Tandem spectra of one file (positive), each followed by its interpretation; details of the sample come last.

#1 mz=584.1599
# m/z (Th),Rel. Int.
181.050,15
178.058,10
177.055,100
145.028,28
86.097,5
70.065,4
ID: Tentative composition C25H30NO15+. tR 2.7 min.
Possible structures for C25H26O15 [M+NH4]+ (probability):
  COc1cc(C=CC(=O)OC(C(=O)O)C(O)C(O)C(OC(=O)c2cc(OC)c(O)c(OC)c2)C(=O)O)ccc1O (in silico): 0.09
  COc1cc(C=CC(=O)OC(C(O)C(=O)O)C(O)C(OC(=O)c2cc(OC)c(O)c(OC)c2)C(=O)O)ccc1O (in silico): 0.04
  not listed: 0.87
Fragment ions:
  145.028 = C9H5O2+
  177.055 = C10H9O3+
  181.050 = C9H9O4+

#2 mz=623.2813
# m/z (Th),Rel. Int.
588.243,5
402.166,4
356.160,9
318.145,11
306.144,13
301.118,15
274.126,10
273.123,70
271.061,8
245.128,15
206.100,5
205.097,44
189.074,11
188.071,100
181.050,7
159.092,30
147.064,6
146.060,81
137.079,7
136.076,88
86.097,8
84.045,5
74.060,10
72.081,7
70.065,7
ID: Tentative composition C31H39N6O8+. tR 2.6 min.
Fragment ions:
  70.065 = C4H8N+
  72.081 = C4H10N+
  74.060 = C3H8NO+
  84.045 = C4H6NO+
  86.097 = C5H12N+
  136.076 = C8H10NO+
  146.060 = C9H8NO+
  159.092 = C10H11N2+
  181.050 = C9H9O4+
  188.071 = C11H10NO2+
  205.097 = C11H13N2O2+
  245.128 = C14H17N2O2+
  273.123 = C15H17N2O3+
  301.118 = C16H17N2O4+
  306.144 = C15H20N3O4+
  318.145 = C16H20N3O4+
  356.160 = C19H22N3O4+
  402.166 = C20H24N3O6+
  588.243 = C31H34N5O7+ (loss of H2O + NH3)

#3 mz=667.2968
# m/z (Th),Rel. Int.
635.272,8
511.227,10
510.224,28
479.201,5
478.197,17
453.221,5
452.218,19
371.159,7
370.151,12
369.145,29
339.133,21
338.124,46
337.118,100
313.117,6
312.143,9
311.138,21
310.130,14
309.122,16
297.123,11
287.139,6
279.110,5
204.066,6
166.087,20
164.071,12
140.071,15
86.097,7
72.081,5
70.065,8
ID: Likely formula C34H42N4O10 ([M+H]+, ion C34H43N4O10+). tR 2.7 min.
Fragment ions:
  70.065 = C4H8N+
  72.081 = C4H10N+
  86.097 = C5H12N+
  140.071 = C7H10NO2+
  164.071 = C9H10NO2+
  166.087 = C9H12NO2+
  204.066 = C11H10NO3+
  287.139 = C16H19N2O3+
  297.123 = C17H17N2O3+
  309.122 = C18H17N2O3+
  310.130 = C15H20NO6+
  311.138 = C18H19N2O3+
  313.117 = C17H17N2O4+
  337.118 = C19H17N2O4+
  339.133 = C19H19N2O4+
  369.145 = C20H21N2O5+
  371.159 = C20H23N2O5+
  452.218 = C25H30N3O5+
  478.197 = C26H28N3O6+ (loss of C8H15NO4)
  510.224 = C27H32N3O7+ (loss of C7H11NO3)
  635.272 = C33H39N4O9+ (loss of CH4O)

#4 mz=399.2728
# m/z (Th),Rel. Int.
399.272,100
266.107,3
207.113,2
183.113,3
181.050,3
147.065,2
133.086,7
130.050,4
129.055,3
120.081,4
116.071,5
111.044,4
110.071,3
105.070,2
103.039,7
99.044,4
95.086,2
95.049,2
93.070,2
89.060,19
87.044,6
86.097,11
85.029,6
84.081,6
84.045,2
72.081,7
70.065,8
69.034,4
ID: By mass alone: 130.050 C5H8NO3+, 120.081 C8H10N+, 116.071 C5H10NO2+, 105.070 C8H9+, 103.039 C4H7O3+, 95.086 C7H11+, 95.049 C6H7O+, 93.070 C7H9+, 89.060 C4H9O2+, 87.044 C4H7O2+, 86.097 C5H12N+, 85.029 C4H5O2+, 84.081 C5H10N+, 84.045 C4H6NO+, 72.081 C4H10N+, 70.065 C4H8N+, 69.034 C4H5O+. tR 2.7 min.

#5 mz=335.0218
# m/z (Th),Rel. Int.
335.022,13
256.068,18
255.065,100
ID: Likely formula C15H10O7S ([M+H]+, ion C15H11O7S+). This scan alone may not settle the call. tR 2.7 min.
Possible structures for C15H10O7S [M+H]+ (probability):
  Daidzein 4'-sulfate, O=c1c(-c2ccc(OS(=O)(=O)O)cc2)coc2cc(O)ccc12: 0.17
  [3-(4-hydroxyphenyl)-4-oxochromen-7-yl] hydrogen sulfate, O=c1c(-c2ccc(O)cc2)coc2cc(OS(=O)(=O)O)ccc12: 0.06
  not listed: 0.77
Fragment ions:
  255.065 = C15H11O4+ (loss of SO3)
  335.022 = C15H11O7S+ precursor

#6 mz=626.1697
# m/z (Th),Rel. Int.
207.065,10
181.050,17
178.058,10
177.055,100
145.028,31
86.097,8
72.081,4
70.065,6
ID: Likely formula C27H28O16 ([M+NH4]+, ion C27H32NO16+). tR 2.7 min.
Fragment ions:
  145.028 = C9H5O2+
  177.055 = C10H9O3+
  181.050 = C9H9O4+
  207.065 = C11H11O4+

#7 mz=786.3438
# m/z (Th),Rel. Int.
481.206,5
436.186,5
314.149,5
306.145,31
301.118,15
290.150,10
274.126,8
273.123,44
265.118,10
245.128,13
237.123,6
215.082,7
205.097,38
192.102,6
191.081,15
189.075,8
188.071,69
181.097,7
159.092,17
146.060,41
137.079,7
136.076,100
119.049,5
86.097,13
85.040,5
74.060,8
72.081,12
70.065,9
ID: By mass alone: 159.092 C10H11N2+, 86.097 C5H12N+, 74.060 C3H8NO+, 72.081 C4H10N+, 70.065 C4H8N+. tR 2.7 min.

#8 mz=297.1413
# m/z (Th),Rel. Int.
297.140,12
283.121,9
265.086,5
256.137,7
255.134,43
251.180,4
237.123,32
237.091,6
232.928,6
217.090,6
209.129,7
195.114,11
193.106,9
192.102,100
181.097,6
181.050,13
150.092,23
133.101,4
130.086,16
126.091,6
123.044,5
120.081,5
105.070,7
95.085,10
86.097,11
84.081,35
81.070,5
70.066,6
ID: By mass alone: 130.086 C6H12NO2+, 126.091 C7H12NO+, 120.081 C8H10N+, 105.070 C8H9+, 95.085 C7H11+, 86.097 C5H12N+, 84.081 C5H10N+, 81.070 C6H9+, 70.066 C4H8N+. tR 2.7 min.

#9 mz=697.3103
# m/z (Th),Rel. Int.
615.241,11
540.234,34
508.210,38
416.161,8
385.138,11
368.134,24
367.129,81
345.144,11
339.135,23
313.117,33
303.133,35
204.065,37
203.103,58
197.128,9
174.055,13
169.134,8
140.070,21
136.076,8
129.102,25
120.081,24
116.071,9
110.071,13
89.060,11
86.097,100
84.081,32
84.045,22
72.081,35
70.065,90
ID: By mass alone: 169.134 C9H17N2O+, 136.076 C8H10NO+, 129.102 C6H13N2O+, 120.081 C8H10N+, 116.071 C5H10NO2+, 89.060 C4H9O2+, 86.097 C5H12N+, 84.081 C5H10N+, 84.045 C4H6NO+, 72.081 C4H10N+, 70.065 C4H8N+. tR 2.7 min.

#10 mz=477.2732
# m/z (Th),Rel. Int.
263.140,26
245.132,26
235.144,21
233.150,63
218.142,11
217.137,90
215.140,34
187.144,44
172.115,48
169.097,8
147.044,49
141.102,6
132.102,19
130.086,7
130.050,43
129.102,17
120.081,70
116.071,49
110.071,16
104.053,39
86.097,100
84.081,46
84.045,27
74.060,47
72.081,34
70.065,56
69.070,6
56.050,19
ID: [M+H]+ of C21H40N4O6S; a weak lead is CCC(C)C(NC(=O)C(N)CCSC)C(=O)NC(C(=O)NC(CC(C)C)C(=O)O)C(C)O or something close to it. tR 2.7 min.
Fragment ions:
  56.050 = C3H6N+
  69.070 = C5H9+
  70.065 = C4H8N+
  72.081 = C4H10N+
  74.060 = C3H8NO+
  84.045 = C4H6NO+
  84.081 = C5H10N+
  86.097 = C5H12N+
  104.053 = C4H10NS+
  110.071 = C5H8N3+
  116.071 = C5H10NO2+
  120.081 = C8H10N+
  129.102 = C6H13N2O+
  130.050 = C5H8NO3+
  130.086 = C6H12NO2+
  132.102 = C6H14NO2+
  141.102 = C7H13N2O+
  147.044 = C9H7O2+
  169.097 = C8H13N2O2+
  172.115 = C9H18NS+
  187.144 = C9H19N2O2+
  215.140 = C10H19N2O3+
  217.137 = C10H21N2OS+
  233.150 = C10H21N2O4+
  235.144 = C13H19N2O2+

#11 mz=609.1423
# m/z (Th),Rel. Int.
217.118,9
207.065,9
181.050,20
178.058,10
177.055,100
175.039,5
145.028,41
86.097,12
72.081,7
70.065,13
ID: By mass alone: 86.097 C5H12N+, 72.081 C4H10N+, 70.065 C4H8N+. tR 2.7 min.

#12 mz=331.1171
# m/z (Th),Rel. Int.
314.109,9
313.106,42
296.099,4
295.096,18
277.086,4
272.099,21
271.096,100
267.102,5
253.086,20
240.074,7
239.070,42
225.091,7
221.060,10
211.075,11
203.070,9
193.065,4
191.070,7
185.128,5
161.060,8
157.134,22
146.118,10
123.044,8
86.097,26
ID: Mass differences fit H2O to 313.106, 2 H2O to 295.096, C2H4O2 to 271.096. By mass alone: 157.134 C8H17N2O+, 146.118 C7H16NO2+, 123.044 C7H7O2+, 86.097 C5H12N+. tR 2.7 min.

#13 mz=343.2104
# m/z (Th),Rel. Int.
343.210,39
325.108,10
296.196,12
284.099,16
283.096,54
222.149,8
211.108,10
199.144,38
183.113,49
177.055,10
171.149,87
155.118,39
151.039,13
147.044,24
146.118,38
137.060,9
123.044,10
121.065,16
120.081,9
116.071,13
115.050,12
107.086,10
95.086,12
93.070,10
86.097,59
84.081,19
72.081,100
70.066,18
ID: By mass alone: 146.118 C7H16NO2+, 121.065 C8H9O+, 120.081 C8H10N+, 116.071 C5H10NO2+, 115.050 C4H7N2O2+, 107.086 C8H11+, 95.086 C7H11+, 93.070 C7H9+, 86.097 C5H12N+, 84.081 C5H10N+, 72.081 C4H10N+, 70.066 C4H8N+. tR 2.7 min.

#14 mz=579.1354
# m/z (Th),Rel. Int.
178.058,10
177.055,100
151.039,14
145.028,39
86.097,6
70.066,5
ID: Tentative composition C26H27O15+. tR 2.7 min.
Fragment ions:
  145.028 = C9H5O2+
  151.039 = C8H7O3+
  177.055 = C10H9O3+

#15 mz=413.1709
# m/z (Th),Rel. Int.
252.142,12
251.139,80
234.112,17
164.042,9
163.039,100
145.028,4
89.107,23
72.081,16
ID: [M+H]+ of C22H24N2O6; best candidate, uncertain: Dicaffeoylputrescine, O=C(C=Cc1ccc(O)c(O)c1)NCCCCNC(=O)C=Cc1ccc(O)c(O)c1. tR 2.7 min.
Possible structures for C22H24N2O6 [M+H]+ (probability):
  Dicaffeoylputrescine, O=C(C=Cc1ccc(O)c(O)c1)NCCCCNC(=O)C=Cc1ccc(O)c(O)c1: 0.65
  not listed: 0.35
Fragment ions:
  72.081 = C4H10N+
  89.107 = C4H13N2+
  145.028 = C9H5O2+
  163.039 = C9H7O3+
  234.112 = C13H16NO3+ (loss of C9H9NO3)
  251.139 = C13H19N2O3+ (loss of C9H6O3)

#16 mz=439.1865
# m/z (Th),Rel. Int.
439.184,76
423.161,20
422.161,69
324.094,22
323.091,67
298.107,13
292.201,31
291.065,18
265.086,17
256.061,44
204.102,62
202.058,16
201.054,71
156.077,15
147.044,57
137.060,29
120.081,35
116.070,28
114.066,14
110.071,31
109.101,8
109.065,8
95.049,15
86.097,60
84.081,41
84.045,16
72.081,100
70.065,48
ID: Mass differences fit NH3 to 422.161. By mass alone: 120.081 C8H10N+, 116.070 C5H10NO2+, 109.101 C8H13+, 95.049 C6H7O+, 86.097 C5H12N+, 84.081 C5H10N+, 84.045 C4H6NO+, 72.081 C4H10N+, 70.065 C4H8N+. Ranked ion formulas (unconfirmed): C22H29ClN4NaO2+ (93% of fragment height). tR 2.7 min.

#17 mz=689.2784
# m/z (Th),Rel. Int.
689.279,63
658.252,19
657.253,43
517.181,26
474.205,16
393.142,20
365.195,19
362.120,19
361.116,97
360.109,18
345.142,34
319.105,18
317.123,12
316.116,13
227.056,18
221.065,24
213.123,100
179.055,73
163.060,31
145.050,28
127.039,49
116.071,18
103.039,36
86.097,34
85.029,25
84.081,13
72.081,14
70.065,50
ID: Tentative composition C34H42N4NaO10+. This ion alone may not settle the call. tR 2.7 min.
Fragment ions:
  70.065 = C4H8N+
  72.081 = C4H10N+
  84.081 = C5H10N+
  85.029 = C4H5O2+
  86.097 = C5H12N+
  103.039 = C4H7O3+
  116.071 = C5H10NO2+
  127.039 = C6H7O3+
  145.050 = C6H9O4+
  163.060 = C6H11O5+
  179.055 = C6H11O6+
  213.123 = C10H17N2O3+
  657.253 = C33H38N4NaO9+ (loss of CH4O)
  689.279 = C34H42N4NaO10+ precursor

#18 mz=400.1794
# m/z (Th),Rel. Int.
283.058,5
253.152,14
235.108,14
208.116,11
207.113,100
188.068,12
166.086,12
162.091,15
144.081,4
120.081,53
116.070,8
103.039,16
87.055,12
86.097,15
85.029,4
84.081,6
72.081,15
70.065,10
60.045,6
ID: By mass alone: 120.081 C8H10N+, 116.070 C5H10NO2+, 103.039 C4H7O3+, 87.055 C3H7N2O+, 86.097 C5H12N+, 84.081 C5H10N+, 72.081 C4H10N+, 70.065 C4H8N+, 60.045 C2H6NO+. tR 2.7 min.

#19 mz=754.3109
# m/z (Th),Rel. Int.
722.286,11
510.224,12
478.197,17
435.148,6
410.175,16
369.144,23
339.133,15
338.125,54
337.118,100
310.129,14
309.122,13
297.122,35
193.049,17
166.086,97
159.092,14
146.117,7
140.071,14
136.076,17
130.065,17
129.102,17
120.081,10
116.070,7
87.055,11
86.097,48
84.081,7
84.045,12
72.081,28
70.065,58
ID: Mass differences fit CH4O to 722.286. By mass alone: 159.092 C10H11N2+, 136.076 C8H10NO+, 130.065 C9H8N+, 120.081 C8H10N+, 116.070 C5H10NO2+, 87.055 C3H7N2O+, 86.097 C5H12N+, 84.081 C5H10N+, 84.045 C4H6NO+, 72.081 C4H10N+, 70.065 C4H8N+. tR 2.7 min.

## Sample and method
Species: Mus musculus
Mass spectrometer: Q Exactive
Study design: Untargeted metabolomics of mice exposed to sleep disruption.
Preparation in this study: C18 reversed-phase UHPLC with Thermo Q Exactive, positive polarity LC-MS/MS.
Strain: C57BL/6N
Treatment: sleep disruption (group not specified)
Method: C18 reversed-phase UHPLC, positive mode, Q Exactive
Study: ONR MouseStudy
